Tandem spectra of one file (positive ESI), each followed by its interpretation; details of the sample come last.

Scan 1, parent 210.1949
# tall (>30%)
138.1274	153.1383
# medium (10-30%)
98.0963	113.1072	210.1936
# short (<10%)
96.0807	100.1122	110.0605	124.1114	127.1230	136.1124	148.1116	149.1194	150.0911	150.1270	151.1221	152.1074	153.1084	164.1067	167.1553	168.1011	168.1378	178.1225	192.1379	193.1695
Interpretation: C12H24N3+; most likely C12H23N3 as [M+H]+. No structure assigned. Confidence 0.85. It comes off at 58.9 min.
Assigned peaks: 210.1936 = precursor; 193.1695 = C12H21N2+ (NH3 lost); 153.1383 = C9H17N2+ (C3H7N lost); 150.1270 = C10H16N+ (C2H8N2 lost); 138.1274 = C9H16N+ (C3H8N2 lost); 113.1072 = C6H13N2+ (C6H11N lost); 98.0963 = C6H12N+ (C6H12N2 lost); 96.0807 = C6H10N+ (C6H14N2 lost)

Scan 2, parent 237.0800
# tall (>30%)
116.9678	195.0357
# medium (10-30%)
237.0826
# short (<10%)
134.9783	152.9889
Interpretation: Reads as calcium adduct ion (CaC8H21O3S+). Confidence 0.93. It comes off at 58.9 min.

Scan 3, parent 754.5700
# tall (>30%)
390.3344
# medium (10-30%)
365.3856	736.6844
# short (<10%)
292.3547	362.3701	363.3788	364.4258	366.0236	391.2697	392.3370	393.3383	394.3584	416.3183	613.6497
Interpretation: The ion is C43H81NO7P+. Class: Glycerophospholipids. A better scan would help confirm this. Confidence 0.93. It comes off at 59.1 min.
Assigned peaks: 390.3344 = C25H44NO2+

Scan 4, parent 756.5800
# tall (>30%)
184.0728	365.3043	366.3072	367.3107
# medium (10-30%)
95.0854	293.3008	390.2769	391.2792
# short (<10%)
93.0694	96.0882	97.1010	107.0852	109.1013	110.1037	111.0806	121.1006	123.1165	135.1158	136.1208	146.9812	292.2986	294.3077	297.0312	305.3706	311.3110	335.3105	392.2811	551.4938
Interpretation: By mass alone: 109.1013 C8H13+, 97.1010 C7H13+, 95.0854 C7H11+. It comes off at 59.3 min.

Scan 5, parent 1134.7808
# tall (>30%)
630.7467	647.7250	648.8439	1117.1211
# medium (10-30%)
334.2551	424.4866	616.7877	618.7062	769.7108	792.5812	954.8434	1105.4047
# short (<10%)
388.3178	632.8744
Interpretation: Tentative composition C60H112NO18+. Another ion of the same compound would help confirm this. It comes off at 59.9 min.

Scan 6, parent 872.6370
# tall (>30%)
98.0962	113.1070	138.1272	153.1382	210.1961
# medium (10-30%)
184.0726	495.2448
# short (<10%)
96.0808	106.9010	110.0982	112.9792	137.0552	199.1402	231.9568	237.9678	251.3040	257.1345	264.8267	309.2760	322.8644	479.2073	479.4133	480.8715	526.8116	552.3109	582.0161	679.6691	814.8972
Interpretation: By mass alone: 153.1382 C9H17N2+, 138.1272 C9H16N+, 113.1070 C6H13N2+, 98.0962 C6H12N+, 96.0808 C6H10N+. It comes off at 60.0 min.

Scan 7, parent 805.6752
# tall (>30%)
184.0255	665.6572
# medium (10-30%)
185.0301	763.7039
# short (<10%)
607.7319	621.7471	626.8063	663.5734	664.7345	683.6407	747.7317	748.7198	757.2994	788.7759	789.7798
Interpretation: Tentative composition C45H94N2O7P+. A better scan would help confirm this. It comes off at 60.1 min.

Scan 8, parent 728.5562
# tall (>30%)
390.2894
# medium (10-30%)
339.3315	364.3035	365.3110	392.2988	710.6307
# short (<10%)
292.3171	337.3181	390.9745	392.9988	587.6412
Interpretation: Tentative composition C41H79NO7P+. It comes off at 60.1 min.

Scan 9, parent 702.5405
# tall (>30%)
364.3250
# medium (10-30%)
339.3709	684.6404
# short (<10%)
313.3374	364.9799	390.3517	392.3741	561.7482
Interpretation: The ion is C39H77NO7P+. Class: Glycerophospholipids. A better scan would help confirm this. Confidence 0.97. It comes off at 60.3 min.

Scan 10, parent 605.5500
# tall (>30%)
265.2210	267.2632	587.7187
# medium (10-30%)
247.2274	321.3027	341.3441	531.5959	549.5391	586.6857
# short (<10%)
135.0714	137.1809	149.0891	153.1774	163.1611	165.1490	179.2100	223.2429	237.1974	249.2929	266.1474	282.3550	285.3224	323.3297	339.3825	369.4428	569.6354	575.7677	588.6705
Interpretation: The ion is C39H73O4+. A better scan would help confirm this. It comes off at 60.3 min.

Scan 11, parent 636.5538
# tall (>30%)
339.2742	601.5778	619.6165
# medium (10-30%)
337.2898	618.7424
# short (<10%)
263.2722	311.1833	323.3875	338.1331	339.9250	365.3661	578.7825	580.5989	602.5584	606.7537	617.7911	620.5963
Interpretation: Tentative composition C39H74NO5+. A better scan would help confirm this. Some main peaks are unassigned, so the spectrum may be mixed. It comes off at 60.9 min.

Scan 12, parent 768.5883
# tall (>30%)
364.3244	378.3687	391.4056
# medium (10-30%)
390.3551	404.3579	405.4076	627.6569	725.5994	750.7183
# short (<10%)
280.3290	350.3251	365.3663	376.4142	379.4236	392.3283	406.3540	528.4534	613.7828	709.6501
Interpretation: Tentative composition C44H83NO7P+. A better scan would help confirm this. Some main peaks are unassigned, so the spectrum may be mixed. It comes off at 61.1 min.

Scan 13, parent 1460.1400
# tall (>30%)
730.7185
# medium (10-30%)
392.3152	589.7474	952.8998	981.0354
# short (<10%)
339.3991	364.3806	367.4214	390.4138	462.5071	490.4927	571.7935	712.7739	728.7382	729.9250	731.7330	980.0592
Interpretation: The ion is C82H161N2O14P2+. Another ion of the same compound would help confirm this. Some main peaks are unassigned, so the spectrum may be mixed. It comes off at 61.2 min.

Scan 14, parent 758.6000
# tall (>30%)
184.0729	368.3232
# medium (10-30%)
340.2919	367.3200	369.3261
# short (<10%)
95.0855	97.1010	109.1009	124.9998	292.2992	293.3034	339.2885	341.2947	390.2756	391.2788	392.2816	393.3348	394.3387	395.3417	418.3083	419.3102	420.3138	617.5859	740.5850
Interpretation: Tentative composition C43H85NO7P+. A better scan would help confirm this. Confidence 0.68. It comes off at 61.4 min.
Assigned peaks: 367.3200 = C23H43O3+; 339.2885 = C21H39O3+; 184.0729 = C5H15NO4P+

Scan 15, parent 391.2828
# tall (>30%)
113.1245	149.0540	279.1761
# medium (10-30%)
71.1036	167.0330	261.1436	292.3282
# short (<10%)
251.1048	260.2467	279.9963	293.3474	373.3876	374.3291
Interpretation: Tentative composition C24H39O4+. Some main peaks are unassigned, so the spectrum may be mixed. It comes off at 61.7 min.

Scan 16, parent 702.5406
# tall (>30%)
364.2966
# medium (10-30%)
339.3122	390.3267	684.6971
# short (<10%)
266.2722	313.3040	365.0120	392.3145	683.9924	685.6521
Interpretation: C39H77NO7P+; most likely C39H76NO7P as [M+H]+. No structure assigned. Class: Glycerophospholipids. A better scan would help confirm this. Confidence 0.75. It comes off at 61.7 min.
Assigned peaks: 364.2966 = C19H43NO3P+

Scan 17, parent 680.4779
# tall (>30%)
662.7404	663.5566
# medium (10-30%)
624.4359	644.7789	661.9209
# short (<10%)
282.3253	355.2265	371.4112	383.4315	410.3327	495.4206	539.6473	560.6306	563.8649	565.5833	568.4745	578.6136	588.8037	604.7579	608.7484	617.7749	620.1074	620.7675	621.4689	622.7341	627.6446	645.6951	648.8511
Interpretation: Tentative composition C42H67NO4P+. Another ion of the same compound would help confirm this. It comes off at 61.7 min.

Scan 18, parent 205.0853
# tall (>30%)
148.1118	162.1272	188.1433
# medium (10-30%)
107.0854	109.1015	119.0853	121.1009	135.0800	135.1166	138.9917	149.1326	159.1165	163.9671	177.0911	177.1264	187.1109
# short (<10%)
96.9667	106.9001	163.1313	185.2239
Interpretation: Tentative composition C12H13O3+. This spectrum alone may not be enough to confirm it. It comes off at 61.8 min.

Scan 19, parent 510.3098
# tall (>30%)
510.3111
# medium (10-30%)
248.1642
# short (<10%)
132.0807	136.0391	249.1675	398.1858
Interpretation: Likely Cyasorb, CCCCCCCCOc1ccc(-c2nc(-c3ccc(C)cc3C)nc(-c3ccc(C)cc3C)n2)c(O)c1 (C33H39N3O2, [M+H]+). Confidence 0.82. It comes off at 61.8 min.
Assigned peaks: 510.3111 = precursor; 398.1858 = C25H24N3O2+ (C8H16 lost); 248.1642 = C15H22NO2+; 136.0391 = C7H6NO2+; 132.0807 = C9H10N+
Structure candidates for C33H39N3O2 [M+H]+, most likely first: Cyasorb, CCCCCCCCOc1ccc(-c2nc(-c3ccc(C)cc3C)nc(-c3ccc(C)cc3C)n2)c(O)c1: 82%; CCCCC(CC)COc1ccc(-c2nc(-c3ccc(C)cc3C)nc(-c3ccc(C)cc3C)n2)c(O)c1: 3%; something else: 15%

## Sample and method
Species: Homo sapiens
Instrument: LTQ Orbitrap Velos
This injection: extract: MPLEx chloroform/methanol, organic phase; method: lipidomics, positive mode, LTQ Orbitrap Velos, HSS T3 column; treatment: mock infection; time: 48 h; material: primary human airway epithelial cells
Data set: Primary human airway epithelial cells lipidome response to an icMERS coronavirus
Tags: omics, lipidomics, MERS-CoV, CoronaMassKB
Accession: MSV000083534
